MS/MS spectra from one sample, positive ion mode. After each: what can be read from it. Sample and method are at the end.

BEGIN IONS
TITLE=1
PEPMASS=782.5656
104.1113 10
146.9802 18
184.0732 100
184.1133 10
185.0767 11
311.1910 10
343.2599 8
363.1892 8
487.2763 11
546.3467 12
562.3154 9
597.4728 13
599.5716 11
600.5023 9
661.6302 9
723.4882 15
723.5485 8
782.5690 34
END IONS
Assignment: Likely the lipid PC 36:4 (C44H80NO8P, [M+H]+). (p = 0.89). Retention 7.4 min.
Assigned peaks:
  m/z 343.2599 C23H35O2+
  m/z 363.1892 C17H32O6P+
  m/z 487.2763 C25H44O7P+
  m/z 599.5716 C41H75O2+
  m/z 723.4882 C41H72O8P+ (loss of C3H9N)
  m/z 782.5690 C44H81NO8P+ (precursor)

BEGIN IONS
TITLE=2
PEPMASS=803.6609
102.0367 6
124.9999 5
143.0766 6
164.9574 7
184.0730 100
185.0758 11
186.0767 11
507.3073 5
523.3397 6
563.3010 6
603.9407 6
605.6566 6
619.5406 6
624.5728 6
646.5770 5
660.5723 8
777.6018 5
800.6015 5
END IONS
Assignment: Tentative composition C45H92N2O7P+. (p = 0.74). Retention 7.5 min.
Assigned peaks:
  m/z 124.9999 C2H6O4P+
  m/z 164.9574 C3H2O6P+
  m/z 605.6566 C42H85O+
  m/z 619.5406 C36H76O5P+
  m/z 624.5728 C42H74NO2+

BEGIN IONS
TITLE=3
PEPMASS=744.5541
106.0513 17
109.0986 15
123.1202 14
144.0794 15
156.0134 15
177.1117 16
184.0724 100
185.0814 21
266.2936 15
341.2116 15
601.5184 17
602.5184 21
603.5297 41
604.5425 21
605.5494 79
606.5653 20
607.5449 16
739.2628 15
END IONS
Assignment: Tentative composition C41H79NO8P+. (p = 0.74). Retention 7.5 min.
Assigned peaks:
  m/z 144.0794 C10H10N+
  m/z 185.0814 C9H13O4+
  m/z 341.2116 C22H29O3+
  m/z 601.5184 C39H69O4+
  m/z 603.5297 C39H71O4+
  m/z 604.5425 C35H75NO4P+
  m/z 605.5494 C39H73O4+
  m/z 607.5449 C35H76O5P+

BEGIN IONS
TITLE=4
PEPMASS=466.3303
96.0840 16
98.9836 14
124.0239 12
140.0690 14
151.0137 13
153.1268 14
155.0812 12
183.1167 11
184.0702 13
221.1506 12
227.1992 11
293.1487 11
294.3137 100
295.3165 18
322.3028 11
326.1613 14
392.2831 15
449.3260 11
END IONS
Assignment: A weak lead: LPE O-18:1, C23H48NO6P, [M+H]+. A better scan would help confirm this. (p = 0.53). Retention 7.6 min.
Assigned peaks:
  m/z 98.9836 H4O4P+
  m/z 140.0690 C7H10NO2+
  m/z 151.0137 C4H8O4P+
  m/z 153.1268 C10H17O+
  m/z 183.1167 C14H15+
  m/z 227.1992 C14H27O2+
  m/z 293.1487 C13H26O5P+
  m/z 294.3137 C20H40N+

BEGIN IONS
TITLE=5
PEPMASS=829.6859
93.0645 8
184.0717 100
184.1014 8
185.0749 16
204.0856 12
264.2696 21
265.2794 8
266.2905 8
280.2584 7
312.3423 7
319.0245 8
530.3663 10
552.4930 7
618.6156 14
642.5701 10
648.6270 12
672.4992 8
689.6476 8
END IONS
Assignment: Tentative composition C47H94N2O7P+. A better scan would help confirm this. (p = 0.62). Retention 7.6 min.
Assigned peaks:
  m/z 93.0645 C2H9N2O2+
  m/z 264.2696 C18H34N+
  m/z 618.6156 C41H80NO2+
  m/z 648.6270 C42H82NO3+
  m/z 672.4992 C37H71NO7P+

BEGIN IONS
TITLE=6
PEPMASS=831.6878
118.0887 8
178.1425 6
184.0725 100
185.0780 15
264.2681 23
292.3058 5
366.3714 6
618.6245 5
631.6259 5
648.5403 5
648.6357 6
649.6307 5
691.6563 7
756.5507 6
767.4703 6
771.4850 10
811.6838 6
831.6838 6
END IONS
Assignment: Tentative composition C47H96N2O7P+. Retention 7.8 min.
Assigned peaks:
  m/z 178.1425 C8H20NO3+
  m/z 264.2681 C18H34N+
  m/z 366.3714 C24H48NO+
  m/z 649.6307 C46H81O+
  m/z 831.6838 C47H96N2O7P+ (precursor)

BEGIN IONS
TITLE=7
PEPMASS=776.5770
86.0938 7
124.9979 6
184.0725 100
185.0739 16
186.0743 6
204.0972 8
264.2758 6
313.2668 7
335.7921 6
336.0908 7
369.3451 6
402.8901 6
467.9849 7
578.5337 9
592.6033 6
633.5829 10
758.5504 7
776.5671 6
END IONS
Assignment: Likely the lipid PC 34:1;O (C42H82NO9P, [M+H]+). (p = 0.74). Retention 7.9 min.
Assigned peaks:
  m/z 592.6033 C39H78NO2+
  m/z 633.5829 C41H77O4+

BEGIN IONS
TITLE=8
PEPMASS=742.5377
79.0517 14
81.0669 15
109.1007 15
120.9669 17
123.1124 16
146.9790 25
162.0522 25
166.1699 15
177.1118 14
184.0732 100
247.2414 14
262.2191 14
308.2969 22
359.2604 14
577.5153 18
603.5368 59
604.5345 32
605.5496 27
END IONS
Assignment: Tentative composition C41H77NO8P+. Class: Glycerophospholipids. (p = 0.82). Retention 7.9 min.
Assigned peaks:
  m/z 109.1007 C8H13+
  m/z 120.9669 C2H2O4P+
  m/z 247.2414 C18H31+
  m/z 577.5153 C37H69O4+
  m/z 603.5368 C39H71O4+
  m/z 605.5496 C39H73O4+

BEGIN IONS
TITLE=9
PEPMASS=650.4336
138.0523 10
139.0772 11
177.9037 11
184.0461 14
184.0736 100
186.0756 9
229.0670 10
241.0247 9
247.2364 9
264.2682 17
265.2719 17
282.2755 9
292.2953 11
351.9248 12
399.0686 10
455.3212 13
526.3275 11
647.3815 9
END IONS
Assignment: A weak lead: PC 25:1;O, C33H64NO9P, [M+H]+. A better scan would help confirm this. (p = 0.68). Retention 7.9 min.
Assigned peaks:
  m/z 241.0247 C10H10O5P+
  m/z 264.2682 C18H34N+

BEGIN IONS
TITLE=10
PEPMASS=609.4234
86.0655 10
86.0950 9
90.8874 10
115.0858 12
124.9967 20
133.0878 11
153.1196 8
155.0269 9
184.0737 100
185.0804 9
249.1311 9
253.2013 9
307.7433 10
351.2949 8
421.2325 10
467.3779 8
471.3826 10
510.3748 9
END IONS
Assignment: Likely the lipid PC 22:1 (C30H58NO8P, [M+NH4]+). (p = 0.74). Retention 8.1 min.
Assigned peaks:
  m/z 86.0950 C5H12N+
  m/z 115.0858 C5H11N2O+
  m/z 124.9967 C4HN2O3+
  m/z 185.0804 C9H13O4+
  m/z 421.2325 C20H38O7P+

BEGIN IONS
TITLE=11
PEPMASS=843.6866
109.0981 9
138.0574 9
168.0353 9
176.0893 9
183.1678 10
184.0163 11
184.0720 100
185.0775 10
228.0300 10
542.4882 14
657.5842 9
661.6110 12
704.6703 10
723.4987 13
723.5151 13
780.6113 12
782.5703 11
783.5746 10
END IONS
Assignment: A weak lead: PC O-40:3, C48H92NO7P, [M+NH4]+. A better scan would help confirm this. (p = 0.64). Retention 8.3 min.
Assigned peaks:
  m/z 184.0163 C7H7NO3P+
  m/z 704.6703 C42H91NO4P+

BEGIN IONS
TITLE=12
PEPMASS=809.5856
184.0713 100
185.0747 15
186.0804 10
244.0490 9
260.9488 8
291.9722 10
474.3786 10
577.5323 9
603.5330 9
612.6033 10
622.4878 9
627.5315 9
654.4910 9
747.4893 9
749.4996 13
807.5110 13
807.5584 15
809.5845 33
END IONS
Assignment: Tentative composition C45H82N2O8P+. A better scan would help confirm this. (p = 0.73). Retention 8.3 min.
Assigned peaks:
  m/z 612.6033 C42H78NO+
  m/z 809.5845 C45H82N2O8P+ (precursor)

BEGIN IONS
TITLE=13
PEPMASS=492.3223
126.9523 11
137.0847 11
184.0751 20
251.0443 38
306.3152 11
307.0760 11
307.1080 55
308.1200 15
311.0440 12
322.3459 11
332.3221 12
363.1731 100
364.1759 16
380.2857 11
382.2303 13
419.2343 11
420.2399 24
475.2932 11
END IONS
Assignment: Tentative composition C30H42N3O3+. Retention 8.3 min.

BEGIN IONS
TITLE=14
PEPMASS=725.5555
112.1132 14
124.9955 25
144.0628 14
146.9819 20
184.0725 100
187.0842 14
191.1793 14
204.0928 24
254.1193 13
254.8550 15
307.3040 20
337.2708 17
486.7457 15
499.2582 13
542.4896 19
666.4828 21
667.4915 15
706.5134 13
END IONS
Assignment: A weak lead: SM 36:4;O2, C41H77N2O6P, [M+H]+. Retention 8.4 min.

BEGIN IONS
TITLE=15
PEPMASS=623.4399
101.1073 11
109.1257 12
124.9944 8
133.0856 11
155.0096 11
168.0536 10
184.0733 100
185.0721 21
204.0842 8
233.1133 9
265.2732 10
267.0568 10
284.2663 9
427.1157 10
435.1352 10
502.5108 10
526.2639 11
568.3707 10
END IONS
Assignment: Likely the lipid PC 23:1 (C31H60NO8P, [M+NH4]+). (p = 0.74). Retention 8.5 min.
Assigned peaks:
  m/z 101.1073 C5H13N2+
  m/z 204.0842 C8H14NO5+
  m/z 233.1133 C9H17N2O5+

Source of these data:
Study organism: Homo sapiens
Instrument: maXis
Preparation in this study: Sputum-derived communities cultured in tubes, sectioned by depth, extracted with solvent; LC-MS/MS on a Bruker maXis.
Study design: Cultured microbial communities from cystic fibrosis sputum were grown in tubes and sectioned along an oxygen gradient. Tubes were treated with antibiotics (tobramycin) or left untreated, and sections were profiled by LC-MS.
Run details: material: sputum culture section; treatment: tobramycin
Data set: 3D WinCF Tubes
MassIVE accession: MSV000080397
